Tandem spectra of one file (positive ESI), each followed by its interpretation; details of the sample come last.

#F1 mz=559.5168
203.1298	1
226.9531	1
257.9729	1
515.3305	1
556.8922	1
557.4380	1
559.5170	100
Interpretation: Composition C34H68N2NaO2+; not identified further. Another ion of the same compound would help confirm this. Retention time: 625 s.

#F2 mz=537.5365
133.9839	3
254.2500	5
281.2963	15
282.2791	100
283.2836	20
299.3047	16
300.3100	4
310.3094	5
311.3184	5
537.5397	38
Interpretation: Tentatively N-[2-(hexadecanoylamino)ethyl]hexadecanamide, CCCCCCCCCCCCCCCC(=O)NCCNC(=O)CCCCCCCCCCCCCCC or a related isomer (C34H68N2O2, [M+H]+). This scan alone may not settle the call. Confidence 0.70. Retention time: 625 s.
Possible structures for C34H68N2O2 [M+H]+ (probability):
- N-[2-(hexadecanoylamino)ethyl]hexadecanamide, CCCCCCCCCCCCCCCC(=O)NCCNC(=O)CCCCCCCCCCCCCCC, p=0.70
- not listed, p=0.30
Peak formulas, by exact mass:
- 537.5397: C34H69N2O2+ precursor
- 310.3094: C20H40NO+
- 299.3047: C18H39N2O+
- 282.2791: C18H36NO+
- 281.2963: C18H37N2+

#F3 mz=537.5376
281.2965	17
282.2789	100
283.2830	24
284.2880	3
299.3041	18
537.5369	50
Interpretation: Tentatively N-[2-(hexadecanoylamino)ethyl]hexadecanamide, CCCCCCCCCCCCCCCC(=O)NCCNC(=O)CCCCCCCCCCCCCCC or a related isomer (C34H68N2O2, [M+H]+). This scan alone may not settle the call. Confidence 0.68. Retention time: 626 s.
Possible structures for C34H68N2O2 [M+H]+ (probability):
- N-[2-(hexadecanoylamino)ethyl]hexadecanamide, CCCCCCCCCCCCCCCC(=O)NCCNC(=O)CCCCCCCCCCCCCCC, p=0.68
- not listed, p=0.32
Peak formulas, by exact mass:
- 537.5369: C34H69N2O2+ precursor
- 299.3041: C18H39N2O+
- 282.2789: C18H36NO+

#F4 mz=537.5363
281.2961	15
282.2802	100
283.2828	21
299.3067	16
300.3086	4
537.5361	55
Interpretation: Tentatively N-[2-(hexadecanoylamino)ethyl]hexadecanamide, CCCCCCCCCCCCCCCC(=O)NCCNC(=O)CCCCCCCCCCCCCCC or a related isomer (C34H68N2O2, [M+H]+). Class: Fatty Acyls. Confidence 0.68. Retention time: 627 s.
Possible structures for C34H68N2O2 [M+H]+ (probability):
- N-[2-(hexadecanoylamino)ethyl]hexadecanamide, CCCCCCCCCCCCCCCC(=O)NCCNC(=O)CCCCCCCCCCCCCCC, p=0.68
- not listed, p=0.32
Peak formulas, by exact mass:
- 537.5361: C34H69N2O2+ precursor
- 299.3067: C18H39N2O+
- 282.2802: C18H36NO+
- 281.2961: C18H37N2+

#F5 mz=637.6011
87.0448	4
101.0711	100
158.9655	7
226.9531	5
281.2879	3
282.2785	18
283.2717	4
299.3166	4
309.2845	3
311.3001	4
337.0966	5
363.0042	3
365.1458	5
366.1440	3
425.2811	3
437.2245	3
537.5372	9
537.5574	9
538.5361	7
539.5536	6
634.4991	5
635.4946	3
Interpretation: Likely inorganic or metal-containing ion. This scan alone may not settle the call. Confidence 0.75. Retention time: 627 s.

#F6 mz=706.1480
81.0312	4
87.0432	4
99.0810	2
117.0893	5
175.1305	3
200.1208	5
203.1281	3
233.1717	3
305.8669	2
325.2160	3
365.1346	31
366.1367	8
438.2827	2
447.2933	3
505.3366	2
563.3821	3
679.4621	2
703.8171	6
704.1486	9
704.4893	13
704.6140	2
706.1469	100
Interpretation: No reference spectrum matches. No formula scored well. Small ions: 99.0810 C6H11O+, 87.0432 C4H7O2+. Retention time: 628 s.

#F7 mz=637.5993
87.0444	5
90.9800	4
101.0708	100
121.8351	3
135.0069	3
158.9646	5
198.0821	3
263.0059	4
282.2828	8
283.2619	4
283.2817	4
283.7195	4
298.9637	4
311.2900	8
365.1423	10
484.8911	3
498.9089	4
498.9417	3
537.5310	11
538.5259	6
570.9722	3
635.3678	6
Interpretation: Likely inorganic or metal-containing ion. This scan alone may not settle the call. Confidence 0.78. Retention time: 629 s.

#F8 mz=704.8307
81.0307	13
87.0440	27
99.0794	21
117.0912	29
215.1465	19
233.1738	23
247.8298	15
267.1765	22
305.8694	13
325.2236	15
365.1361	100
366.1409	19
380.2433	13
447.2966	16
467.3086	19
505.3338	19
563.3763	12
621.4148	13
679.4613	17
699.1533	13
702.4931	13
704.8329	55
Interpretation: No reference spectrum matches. No formula scored well. Small ions: 117.0912 C6H13O2+, 87.0440 C4H7O2+. Retention time: 630 s.

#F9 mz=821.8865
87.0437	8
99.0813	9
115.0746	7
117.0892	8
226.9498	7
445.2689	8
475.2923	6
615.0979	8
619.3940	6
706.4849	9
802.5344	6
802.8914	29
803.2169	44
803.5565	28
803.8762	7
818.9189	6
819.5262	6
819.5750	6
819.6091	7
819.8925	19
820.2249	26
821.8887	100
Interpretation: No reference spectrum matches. No formula scored well. Losses from the precursor: H2O to 803.8762. Small ions: 87.0437 C4H7O2+. Retention time: 631 s.

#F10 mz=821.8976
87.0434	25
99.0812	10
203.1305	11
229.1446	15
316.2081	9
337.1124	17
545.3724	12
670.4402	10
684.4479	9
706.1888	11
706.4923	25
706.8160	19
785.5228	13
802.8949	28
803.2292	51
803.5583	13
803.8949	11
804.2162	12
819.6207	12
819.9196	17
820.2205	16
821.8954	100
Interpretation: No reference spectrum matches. No formula scored well. Small ions: 99.0812 C6H11O+, 87.0434 C4H7O2+. Retention time: 633 s.

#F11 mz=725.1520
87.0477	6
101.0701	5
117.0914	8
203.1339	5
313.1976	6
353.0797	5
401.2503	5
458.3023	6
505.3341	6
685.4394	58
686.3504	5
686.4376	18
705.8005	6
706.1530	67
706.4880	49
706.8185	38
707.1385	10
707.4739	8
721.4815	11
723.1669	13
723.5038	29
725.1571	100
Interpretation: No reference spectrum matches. No formula scored well. Losses from the precursor: H2O to 707.1385. Small ions: 117.0914 C6H13O2+, 101.0701 C4H9N2O+. Retention time: 637 s.

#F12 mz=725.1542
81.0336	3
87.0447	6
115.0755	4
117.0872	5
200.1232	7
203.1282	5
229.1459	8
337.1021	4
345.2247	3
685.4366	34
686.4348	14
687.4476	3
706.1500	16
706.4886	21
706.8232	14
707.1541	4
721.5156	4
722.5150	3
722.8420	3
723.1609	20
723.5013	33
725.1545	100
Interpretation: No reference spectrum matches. No formula scored well. Small ions: 115.0755 C6H11O2+, 87.0447 C4H7O2+, 81.0336 C5H5O+. Retention time: 639 s.

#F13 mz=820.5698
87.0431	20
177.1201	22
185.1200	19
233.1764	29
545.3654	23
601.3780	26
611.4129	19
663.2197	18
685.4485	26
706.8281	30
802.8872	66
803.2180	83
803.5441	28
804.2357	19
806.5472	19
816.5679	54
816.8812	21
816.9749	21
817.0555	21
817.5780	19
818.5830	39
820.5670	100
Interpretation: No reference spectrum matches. No formula scored well. Losses from the precursor: NH3 to 803.5441. Small ions: 87.0431 C4H7O2+. Retention time: 641 s.

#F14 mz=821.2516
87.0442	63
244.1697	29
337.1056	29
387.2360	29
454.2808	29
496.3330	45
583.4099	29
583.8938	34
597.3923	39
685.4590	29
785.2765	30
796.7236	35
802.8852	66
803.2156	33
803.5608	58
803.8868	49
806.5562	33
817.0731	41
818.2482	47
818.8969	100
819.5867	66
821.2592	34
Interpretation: Ion formula probably C34H46NO22+. What was isolated is the M+1 isotope of that ion. Retention time: 644 s.

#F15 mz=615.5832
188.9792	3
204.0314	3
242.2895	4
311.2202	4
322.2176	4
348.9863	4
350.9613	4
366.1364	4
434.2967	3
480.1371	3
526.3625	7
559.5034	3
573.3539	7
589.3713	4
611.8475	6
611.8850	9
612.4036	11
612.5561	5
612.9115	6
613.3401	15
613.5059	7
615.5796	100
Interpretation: Ion formula probably C38H76N2NaO2+. Another ion of the same compound would help confirm this. Retention time: 646 s.

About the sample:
Organism: Homo sapiens
Mass spectrometer: maXis
Study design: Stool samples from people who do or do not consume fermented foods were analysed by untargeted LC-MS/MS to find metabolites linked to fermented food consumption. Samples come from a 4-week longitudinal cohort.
Sample: material: feces
Title: Danone fermentation study
MassIVE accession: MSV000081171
